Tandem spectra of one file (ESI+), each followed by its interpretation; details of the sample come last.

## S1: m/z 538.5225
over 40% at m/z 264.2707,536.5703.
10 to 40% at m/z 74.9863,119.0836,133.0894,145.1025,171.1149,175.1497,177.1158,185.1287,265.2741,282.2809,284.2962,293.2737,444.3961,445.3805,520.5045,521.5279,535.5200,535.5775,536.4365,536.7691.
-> Ion formula C34H68NO3+; adduct and structure open. This scan alone may not settle the call. RT 9.9 min.

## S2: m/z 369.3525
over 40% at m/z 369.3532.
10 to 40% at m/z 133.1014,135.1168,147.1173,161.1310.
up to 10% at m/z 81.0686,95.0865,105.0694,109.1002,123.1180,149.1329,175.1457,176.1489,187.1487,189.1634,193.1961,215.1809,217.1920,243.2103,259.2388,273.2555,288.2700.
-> Ion formula C27H45+; adduct and structure open. This scan alone may not settle the call. RT 9.6 min.

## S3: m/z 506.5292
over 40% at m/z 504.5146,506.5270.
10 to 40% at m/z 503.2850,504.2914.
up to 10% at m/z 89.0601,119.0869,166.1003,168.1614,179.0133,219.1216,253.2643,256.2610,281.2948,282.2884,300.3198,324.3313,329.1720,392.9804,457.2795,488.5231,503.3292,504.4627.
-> Tentative composition C34H68NO+. RT 9.8 min.

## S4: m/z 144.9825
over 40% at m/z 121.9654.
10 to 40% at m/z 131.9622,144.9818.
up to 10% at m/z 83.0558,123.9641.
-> Likely inorganic or metal-containing ion. RT 9.8 min.

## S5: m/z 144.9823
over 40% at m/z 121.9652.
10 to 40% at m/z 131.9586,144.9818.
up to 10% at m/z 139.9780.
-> Tentative composition C5H2N2NaS+. Some main peaks are unassigned, so the spectrum may be mixed. RT 9.7 min.

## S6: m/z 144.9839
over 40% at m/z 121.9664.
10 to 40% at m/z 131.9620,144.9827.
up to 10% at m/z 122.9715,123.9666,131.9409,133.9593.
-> Likely inorganic or metal-containing ion. RT 9.8 min.

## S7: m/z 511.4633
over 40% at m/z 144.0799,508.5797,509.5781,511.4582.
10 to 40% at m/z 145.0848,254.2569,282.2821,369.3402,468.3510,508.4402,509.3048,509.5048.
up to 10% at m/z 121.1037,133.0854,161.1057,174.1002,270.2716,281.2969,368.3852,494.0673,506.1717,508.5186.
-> Tentatively tryptamine-C24:0, CCCCCCCCCCCCCCCCCCCCCCCC(=O)NCCc1c[nH]c2ccccc12 or a related isomer (C34H58N2O, [M+H]+). Some main peaks are unassigned, so the spectrum may be mixed. RT 9.7 min.

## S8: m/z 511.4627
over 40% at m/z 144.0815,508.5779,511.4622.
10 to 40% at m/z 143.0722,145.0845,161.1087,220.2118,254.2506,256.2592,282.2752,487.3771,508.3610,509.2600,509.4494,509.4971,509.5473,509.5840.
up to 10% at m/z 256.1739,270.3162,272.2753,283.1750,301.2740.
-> Tentatively tryptamine-C24:0, CCCCCCCCCCCCCCCCCCCCCCCC(=O)NCCc1c[nH]c2ccccc12 or a related isomer (C34H58N2O, [M+H]+). RT 9.7 min.

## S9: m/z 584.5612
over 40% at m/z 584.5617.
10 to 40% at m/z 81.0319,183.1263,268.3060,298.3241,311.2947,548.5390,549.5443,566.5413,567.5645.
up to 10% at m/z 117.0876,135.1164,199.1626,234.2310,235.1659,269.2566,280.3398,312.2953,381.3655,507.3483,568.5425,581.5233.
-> Tentative composition C36H74NO4+. RT 9.9 min.

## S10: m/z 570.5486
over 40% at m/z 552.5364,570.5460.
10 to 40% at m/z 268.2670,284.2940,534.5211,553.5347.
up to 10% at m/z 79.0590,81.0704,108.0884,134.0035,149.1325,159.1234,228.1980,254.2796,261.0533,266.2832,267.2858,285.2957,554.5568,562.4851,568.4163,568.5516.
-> A weak lead: Cer 35:0;O3, C35H71NO4, [M+H]+. RT 9.7 min.
Fragment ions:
81.0704: C6H9+
149.1325: C11H17+
266.2832: C18H36N+
284.2940: C18H38NO+
534.5211: C35H68NO2+ (2 H2O lost)
552.5364: C35H70NO3+ (H2O lost)
570.5460: C35H72NO4+ precursor

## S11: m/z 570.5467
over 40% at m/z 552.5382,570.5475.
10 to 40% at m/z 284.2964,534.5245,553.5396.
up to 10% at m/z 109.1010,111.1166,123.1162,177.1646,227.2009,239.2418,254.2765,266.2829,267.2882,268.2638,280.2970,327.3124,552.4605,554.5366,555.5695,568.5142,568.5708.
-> Ion formula C35H72NO4+; adduct and structure open. This scan alone may not settle the call. RT 9.6 min.

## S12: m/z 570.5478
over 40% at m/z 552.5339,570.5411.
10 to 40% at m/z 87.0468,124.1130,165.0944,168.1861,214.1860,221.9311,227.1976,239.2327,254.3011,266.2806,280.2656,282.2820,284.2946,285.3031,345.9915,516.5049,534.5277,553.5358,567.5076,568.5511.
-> Ion formula C35H72NO4+; adduct and structure open. This scan alone may not settle the call. RT 9.6 min.

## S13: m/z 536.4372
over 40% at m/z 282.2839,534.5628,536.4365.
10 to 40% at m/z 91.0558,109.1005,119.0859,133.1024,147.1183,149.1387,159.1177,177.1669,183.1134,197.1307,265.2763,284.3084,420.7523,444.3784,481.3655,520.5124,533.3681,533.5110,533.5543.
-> By mass alone: 149.1387 C5H17N4O+, 119.0859 C9H11+, 109.1005 C8H13+. RT 9.8 min.

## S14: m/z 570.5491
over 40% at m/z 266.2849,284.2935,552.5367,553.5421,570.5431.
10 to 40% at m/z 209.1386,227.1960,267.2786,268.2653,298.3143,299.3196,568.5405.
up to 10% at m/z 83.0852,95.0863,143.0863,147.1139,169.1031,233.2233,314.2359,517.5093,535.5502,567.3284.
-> A weak lead: Cer 35:0;O3, C35H71NO4, [M+H]+. This scan alone may not settle the call. RT 9.6 min.
Fragment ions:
83.0852: C6H11+
95.0863: C7H11+
266.2849: C18H36N+
284.2935: C18H38NO+
552.5367: C35H70NO3+ (H2O lost)
570.5431: C35H72NO4+ precursor

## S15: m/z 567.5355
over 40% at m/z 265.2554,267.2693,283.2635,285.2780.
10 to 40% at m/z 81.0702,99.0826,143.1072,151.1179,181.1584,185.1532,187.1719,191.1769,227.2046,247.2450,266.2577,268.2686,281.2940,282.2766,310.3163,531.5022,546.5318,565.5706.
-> Tentative composition C36H71O4+. Some main peaks are unassigned, so the spectrum may be mixed. RT 10.0 min.

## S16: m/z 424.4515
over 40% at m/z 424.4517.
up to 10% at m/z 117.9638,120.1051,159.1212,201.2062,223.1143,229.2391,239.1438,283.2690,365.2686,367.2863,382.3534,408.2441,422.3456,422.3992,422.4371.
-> Tentative composition C28H58NO+. This scan alone may not settle the call. RT 9.9 min.

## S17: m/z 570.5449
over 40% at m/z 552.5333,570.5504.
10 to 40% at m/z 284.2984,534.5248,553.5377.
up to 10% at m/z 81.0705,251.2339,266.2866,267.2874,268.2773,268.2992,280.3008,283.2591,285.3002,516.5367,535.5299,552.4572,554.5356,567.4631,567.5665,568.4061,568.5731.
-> Neutral losses: H2O to 552.5333, 2 H2O to 534.5248. By mass alone: 81.0705 C6H9+. RT 9.6 min.

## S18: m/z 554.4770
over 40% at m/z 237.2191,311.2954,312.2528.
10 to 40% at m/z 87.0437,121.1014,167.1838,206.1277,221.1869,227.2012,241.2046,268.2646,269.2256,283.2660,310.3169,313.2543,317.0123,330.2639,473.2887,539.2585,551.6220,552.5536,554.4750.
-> Tentative composition C33H64NO5+. RT 9.5 min.

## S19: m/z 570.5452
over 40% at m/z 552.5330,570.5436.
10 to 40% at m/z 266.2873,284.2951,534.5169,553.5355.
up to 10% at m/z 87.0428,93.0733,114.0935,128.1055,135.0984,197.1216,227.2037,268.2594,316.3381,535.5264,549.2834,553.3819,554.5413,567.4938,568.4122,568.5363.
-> Likely formula C35H71NO4 ([M+H]+, ion C35H72NO4+). RT 9.6 min.

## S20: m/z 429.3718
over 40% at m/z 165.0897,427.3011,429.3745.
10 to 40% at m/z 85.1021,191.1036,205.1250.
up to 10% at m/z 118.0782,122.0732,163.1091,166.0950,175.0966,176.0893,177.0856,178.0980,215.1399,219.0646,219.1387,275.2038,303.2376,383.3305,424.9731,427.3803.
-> Tentative composition C29H49O2+. RT 9.6 min.

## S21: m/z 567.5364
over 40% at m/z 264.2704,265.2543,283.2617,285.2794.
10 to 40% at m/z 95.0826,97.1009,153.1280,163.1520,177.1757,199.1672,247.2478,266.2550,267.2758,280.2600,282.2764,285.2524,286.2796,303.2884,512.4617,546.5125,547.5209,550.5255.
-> Tentative composition C36H71O4+. Some main peaks are unassigned, so the spectrum may be mixed. RT 9.9 min.

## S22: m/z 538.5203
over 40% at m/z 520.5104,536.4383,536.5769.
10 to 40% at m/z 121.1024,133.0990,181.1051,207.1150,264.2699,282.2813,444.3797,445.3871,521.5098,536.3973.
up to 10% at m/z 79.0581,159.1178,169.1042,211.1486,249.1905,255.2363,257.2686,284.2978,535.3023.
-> Ion formula C34H68NO3+; adduct and structure open. This scan alone may not settle the call. Some main peaks are unassigned, so the spectrum may be mixed. RT 9.9 min.

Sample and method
Source: Homo sapiens
MS platform: maXis
Study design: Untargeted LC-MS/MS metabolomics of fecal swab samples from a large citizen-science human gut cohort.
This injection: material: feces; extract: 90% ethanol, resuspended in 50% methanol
Dataset: AmericanGut3K dataset
